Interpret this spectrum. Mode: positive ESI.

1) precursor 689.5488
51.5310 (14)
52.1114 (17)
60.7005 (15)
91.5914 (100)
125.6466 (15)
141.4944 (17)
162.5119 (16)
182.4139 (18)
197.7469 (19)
Ion formula C41H78KO5+; adduct and structure open. This ion alone may not settle the call. Much of the strong signal is not assigned to this ion. Retention 2520 s. CE 30.

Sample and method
Study organism: Reticulitermes speratus
Mass spectrometer: Q Exactive
Sample metadata: organism: Reticulitermes speratus; isolate: WMC_MT552; tissue: Worker midgut content
